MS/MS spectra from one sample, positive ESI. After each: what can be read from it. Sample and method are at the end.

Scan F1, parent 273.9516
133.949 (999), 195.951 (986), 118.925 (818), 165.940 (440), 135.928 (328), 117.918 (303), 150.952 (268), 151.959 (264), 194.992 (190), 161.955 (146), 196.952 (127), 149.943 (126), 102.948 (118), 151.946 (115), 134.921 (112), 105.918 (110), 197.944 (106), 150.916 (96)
Likely inorganic or metal-containing ion. It comes off at 310 s.

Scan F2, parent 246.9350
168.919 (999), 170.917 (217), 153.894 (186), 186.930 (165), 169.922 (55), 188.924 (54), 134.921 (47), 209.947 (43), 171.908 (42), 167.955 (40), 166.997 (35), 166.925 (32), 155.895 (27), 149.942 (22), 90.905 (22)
Likely inorganic or metal-containing ion. It comes off at 284 s.

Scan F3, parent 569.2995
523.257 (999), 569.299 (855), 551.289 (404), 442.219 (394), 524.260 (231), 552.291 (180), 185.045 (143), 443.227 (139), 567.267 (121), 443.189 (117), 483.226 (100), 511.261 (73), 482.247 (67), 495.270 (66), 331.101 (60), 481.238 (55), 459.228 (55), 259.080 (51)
Ion formula probably C27H46NaO11+. This ion alone may not settle the call. It comes off at 804 s.
Fragment ions: 569.299: C27H46NaO11+ (precursor) | 551.289: C27H44NaO10+ loss of H2O | 523.257: C25H40NaO10+ loss of C2H6O | 443.189: C19H32NaO10+ | 331.101: C12H20NaO9+

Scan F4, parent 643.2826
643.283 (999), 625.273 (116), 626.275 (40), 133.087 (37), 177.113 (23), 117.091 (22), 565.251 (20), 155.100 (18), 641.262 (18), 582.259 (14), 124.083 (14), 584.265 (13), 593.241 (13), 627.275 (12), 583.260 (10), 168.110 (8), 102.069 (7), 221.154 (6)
Losses from the precursor: H2O to 625.273. It comes off at 937 s.

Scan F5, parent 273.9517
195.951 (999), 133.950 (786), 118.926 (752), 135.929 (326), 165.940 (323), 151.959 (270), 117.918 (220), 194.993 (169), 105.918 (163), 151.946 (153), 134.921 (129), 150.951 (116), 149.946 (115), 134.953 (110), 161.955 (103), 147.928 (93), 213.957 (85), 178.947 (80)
Likely inorganic or metal-containing ion. It comes off at 304 s.

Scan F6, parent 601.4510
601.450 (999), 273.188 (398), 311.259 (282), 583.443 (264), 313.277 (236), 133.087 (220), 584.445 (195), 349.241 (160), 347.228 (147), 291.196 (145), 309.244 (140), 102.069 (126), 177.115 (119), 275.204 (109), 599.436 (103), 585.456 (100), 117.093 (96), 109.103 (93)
Losses from the precursor: H2O to 583.443. Formula candidates: C37H61O6+ (96% of fragment height). The first would be C37H60O6 as [M+H]+. If C37H61O6+: assigned ions: 583.443 C37H59O5+, 349.241 C21H33O4+, 347.228 C21H31O4+, 313.277 C19H37O3+, 311.259 C19H35O3+, 309.244 C19H33O3+, 291.196 C18H27O3+, 275.204 C18H27O2+, 273.188 C18H25O2+, 117.093 C6H13O2+, 109.103 C8H13+. It comes off at 939 s.

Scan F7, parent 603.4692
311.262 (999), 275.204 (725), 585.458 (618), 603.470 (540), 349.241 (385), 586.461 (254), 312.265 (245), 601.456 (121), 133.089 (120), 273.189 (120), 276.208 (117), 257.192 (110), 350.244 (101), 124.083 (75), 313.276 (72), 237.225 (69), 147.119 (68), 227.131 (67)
Ion formula probably C37H63O6+. It comes off at 950 s.
Fragment ions: 603.470: C37H63O6+ (precursor) | 585.458: C37H61O5+ loss of H2O | 349.241: C21H33O4+ | 313.276: C19H37O3+ | 311.262: C19H35O3+ | 275.204: C18H27O2+ | 273.189: C18H25O2+ | 257.192: C18H25O+ | 237.225: C16H29O+ | 227.131: C12H19O4+ | 147.119: C11H15+

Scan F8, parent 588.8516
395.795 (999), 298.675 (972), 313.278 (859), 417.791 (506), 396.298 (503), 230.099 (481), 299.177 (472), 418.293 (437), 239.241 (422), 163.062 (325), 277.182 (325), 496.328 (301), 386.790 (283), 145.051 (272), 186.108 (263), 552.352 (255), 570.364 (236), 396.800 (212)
Unknown. It comes off at 850 s.

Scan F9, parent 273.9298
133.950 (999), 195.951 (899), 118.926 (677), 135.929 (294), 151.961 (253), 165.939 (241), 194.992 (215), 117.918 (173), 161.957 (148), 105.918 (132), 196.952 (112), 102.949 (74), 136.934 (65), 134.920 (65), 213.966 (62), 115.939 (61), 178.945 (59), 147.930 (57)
Likely inorganic or metal-containing ion. It comes off at 337 s.

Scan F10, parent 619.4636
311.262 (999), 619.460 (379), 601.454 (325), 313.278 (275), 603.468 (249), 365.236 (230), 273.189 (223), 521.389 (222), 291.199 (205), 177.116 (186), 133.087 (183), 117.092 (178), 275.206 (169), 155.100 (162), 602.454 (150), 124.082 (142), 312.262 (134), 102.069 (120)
Ion formula probably C37H63O7+. It comes off at 947 s.
Fragment ions: 619.460: C37H63O7+ (precursor) | 601.454: C37H61O6+ loss of H2O | 521.389: C31H53O6+ loss of C6H10O | 365.236: C21H33O5+ | 313.278: C19H37O3+ | 311.262: C19H35O3+ | 291.199: C18H27O3+ | 275.206: C18H27O2+ | 273.189: C18H25O2+ | 117.092: C6H13O2+

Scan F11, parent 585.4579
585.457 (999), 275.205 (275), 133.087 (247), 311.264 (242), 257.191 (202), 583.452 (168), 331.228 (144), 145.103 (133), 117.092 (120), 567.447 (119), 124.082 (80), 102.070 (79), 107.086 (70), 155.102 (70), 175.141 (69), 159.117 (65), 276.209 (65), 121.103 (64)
Ion formula probably C37H61O5+. It comes off at 957 s.
Fragment ions: 585.457: C37H61O5+ (precursor) | 567.447: C37H59O4+ loss of H2O | 331.228: C21H31O3+ | 311.264: C19H35O3+ | 275.205: C18H27O2+ | 257.191: C18H25O+ | 159.117: C12H15+ | 145.103: C11H13+ | 121.103: C9H13+ | 117.092: C6H13O2+ | 107.086: C8H11+

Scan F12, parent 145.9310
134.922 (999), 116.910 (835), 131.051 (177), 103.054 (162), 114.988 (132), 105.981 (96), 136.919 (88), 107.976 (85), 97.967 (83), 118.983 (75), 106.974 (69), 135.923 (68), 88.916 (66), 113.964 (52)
Likely inorganic or metal-containing ion. It comes off at 355 s.

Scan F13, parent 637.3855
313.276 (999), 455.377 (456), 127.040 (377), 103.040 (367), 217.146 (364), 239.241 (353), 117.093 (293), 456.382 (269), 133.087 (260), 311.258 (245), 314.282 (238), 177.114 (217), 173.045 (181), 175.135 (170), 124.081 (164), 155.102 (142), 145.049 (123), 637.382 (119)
Ion formula probably C31H57O13+. It comes off at 973 s.
Candidates for C31H56O13 [M+H]+, with the chance of each: COC(=O)CCCCCCCC=CCCCCCCC(C)OC1OC(CO)C(O)C(O)C1OC1OC(CO)C(O)C(O)C1O (0.32) | COC(=O)CCCCCCCC=CCCCCCCCCOC1OC(CO)C(O)C(O)C1OC1OC(CO)C(O)C(O)C1O (0.12) | not listed (0.56)
Fragment ions: 637.382: C31H57O13+ (precursor) | 455.377: C27H51O5+ | 313.276: C19H37O3+ | 311.258: C19H35O3+ | 239.241: C16H31O+ | 217.146: C11H21O4+ | 173.045: C7H9O5+ | 145.049: C6H9O4+ | 127.040: C6H7O3+ | 117.093: C6H13O2+ | 103.040: C4H7O3+

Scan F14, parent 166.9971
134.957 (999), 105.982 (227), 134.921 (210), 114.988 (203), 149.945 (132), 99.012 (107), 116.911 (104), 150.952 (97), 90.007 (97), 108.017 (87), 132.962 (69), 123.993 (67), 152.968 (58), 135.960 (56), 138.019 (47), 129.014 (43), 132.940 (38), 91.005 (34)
Likely inorganic or metal-containing ion. It comes off at 372 s.

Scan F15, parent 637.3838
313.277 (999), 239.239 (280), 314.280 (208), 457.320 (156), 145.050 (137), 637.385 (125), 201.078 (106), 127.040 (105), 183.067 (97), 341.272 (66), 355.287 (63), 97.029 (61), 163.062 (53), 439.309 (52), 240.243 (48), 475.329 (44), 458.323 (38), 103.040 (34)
Ion formula probably C31H57O13+. It comes off at 989 s.
Fragment ions: 637.385: C31H57O13+ (precursor) | 475.329: C25H47O8+ | 457.320: C25H45O7+ | 439.309: C25H43O6+ | 355.287: C21H39O4+ | 341.272: C20H37O4+ | 313.277: C19H37O3+ | 239.239: C16H31O+ | 201.078: C9H13O5+ | 183.067: C9H11O4+ | 163.062: C6H11O5+ | 145.050: C6H9O4+ | 127.040: C6H7O3+ | 97.029: C5H5O2+

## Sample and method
Source: Nostoc calcicola
Instrument: impact
Sample metadata: fraction: BB1
Dataset: Fractionation of strain 142 and 5
